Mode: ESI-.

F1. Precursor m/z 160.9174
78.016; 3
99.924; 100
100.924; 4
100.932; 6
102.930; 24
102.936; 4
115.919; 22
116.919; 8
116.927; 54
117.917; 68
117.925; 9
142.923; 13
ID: Likely inorganic or metal-containing ion. (p = 0.80) The spectrum may be mixed. Retention time: 2.2 min. Energy setting: 21.5.

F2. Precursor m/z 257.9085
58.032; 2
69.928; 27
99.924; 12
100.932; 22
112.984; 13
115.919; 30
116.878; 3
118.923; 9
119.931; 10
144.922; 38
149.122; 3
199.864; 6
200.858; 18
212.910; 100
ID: Likely inorganic or metal-containing ion. (p = 0.80). Retention time: 2.2 min. Energy setting: 21.5.

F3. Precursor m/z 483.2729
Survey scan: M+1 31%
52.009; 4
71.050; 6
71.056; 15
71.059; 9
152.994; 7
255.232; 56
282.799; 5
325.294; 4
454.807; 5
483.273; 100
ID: Probably LPG 16:0, C22H45O9P, as [M-H]-. (p = 0.80). Retention time: 2.2 min. Energy setting: 21.5.
Annotated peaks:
  483.273 C22H44O9P- (precursor)
  255.232 C16H31O2-
  71.050 C4H7O-

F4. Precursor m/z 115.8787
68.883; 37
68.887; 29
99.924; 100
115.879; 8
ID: Likely inorganic or metal-containing ion. (p = 0.80) The spectrum may be mixed. Retention time: 2.3 min. Energy setting: 21.5.

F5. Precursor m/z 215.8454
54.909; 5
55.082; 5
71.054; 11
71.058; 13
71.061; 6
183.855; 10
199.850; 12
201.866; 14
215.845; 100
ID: Likely inorganic or metal-containing ion. (p = 0.80). Retention time: 2.3 min. Energy setting: 21.5.

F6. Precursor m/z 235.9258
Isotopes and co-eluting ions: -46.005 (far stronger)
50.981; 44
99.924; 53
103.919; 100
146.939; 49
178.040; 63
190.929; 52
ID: Likely inorganic or metal-containing ion. (p = 0.65). Retention time: 2.3 min. Energy setting: 21.5.

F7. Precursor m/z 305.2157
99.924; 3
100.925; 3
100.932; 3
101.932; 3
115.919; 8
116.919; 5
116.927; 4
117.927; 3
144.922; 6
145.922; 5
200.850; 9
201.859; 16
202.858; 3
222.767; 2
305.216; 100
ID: Tentative composition C16H33O3S-. The spectrum may be mixed. Retention time: 2.3 min. Energy setting: 21.5.

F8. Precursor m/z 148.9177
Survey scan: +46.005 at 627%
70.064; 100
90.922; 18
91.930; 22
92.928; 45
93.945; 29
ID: Likely inorganic or metal-containing ion. A better scan would help confirm this. (p = 0.78). Retention time: 2.3 min. Energy setting: 21.5.

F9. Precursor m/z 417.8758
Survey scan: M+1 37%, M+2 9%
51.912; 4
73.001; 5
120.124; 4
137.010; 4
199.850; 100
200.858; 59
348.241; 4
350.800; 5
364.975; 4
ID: Likely inorganic or metal-containing ion. (p = 0.65). Retention time: 2.3 min. Energy setting: 21.5.

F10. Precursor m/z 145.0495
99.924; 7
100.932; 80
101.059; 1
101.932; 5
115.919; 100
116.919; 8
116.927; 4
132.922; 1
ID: Likely inorganic or metal-containing ion. (p = 0.80) The spectrum may be mixed. Retention time: 2.3 min. Energy setting: 21.5.

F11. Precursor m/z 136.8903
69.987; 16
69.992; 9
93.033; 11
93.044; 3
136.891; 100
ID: Likely inorganic or metal-containing ion. A better scan would help confirm this. (p = 0.78). Retention time: 2.3 min. Energy setting: 21.5.

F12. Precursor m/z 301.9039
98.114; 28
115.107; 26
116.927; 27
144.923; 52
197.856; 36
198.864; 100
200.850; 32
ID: Likely inorganic or metal-containing ion. (p = 0.80). Retention time: 2.3 min. Energy setting: 21.5.

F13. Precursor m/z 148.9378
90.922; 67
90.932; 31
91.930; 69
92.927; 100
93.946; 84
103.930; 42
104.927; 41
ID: Likely inorganic or metal-containing ion. (p = 0.80) The spectrum may be mixed. Retention time: 2.3 min. Energy setting: 21.5.

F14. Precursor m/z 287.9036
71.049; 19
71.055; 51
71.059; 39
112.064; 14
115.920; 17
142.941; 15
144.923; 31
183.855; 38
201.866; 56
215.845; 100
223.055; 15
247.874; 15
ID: Likely inorganic or metal-containing ion. (p = 0.80). Retention time: 2.3 min. Energy setting: 21.5.

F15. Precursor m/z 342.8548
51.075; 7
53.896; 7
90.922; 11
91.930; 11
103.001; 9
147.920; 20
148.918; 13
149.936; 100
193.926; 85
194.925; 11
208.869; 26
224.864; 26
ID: Likely inorganic or metal-containing ion. (p = 0.80). Retention time: 2.3 min. Energy setting: 21.5.

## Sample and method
Source: Solanum lycopersicum
Instrument: Thermo Q Exactive Plus Orbitrap
Study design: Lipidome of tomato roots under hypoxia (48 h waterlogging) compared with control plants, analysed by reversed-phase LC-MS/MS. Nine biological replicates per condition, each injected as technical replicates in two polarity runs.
Sample: treatment: control (no waterlogging); extract: isopropanol/chloroform/methanol lipid extraction; material: roots; method: C30 reversed phase, negative mode; strain: Moneymaker
Study: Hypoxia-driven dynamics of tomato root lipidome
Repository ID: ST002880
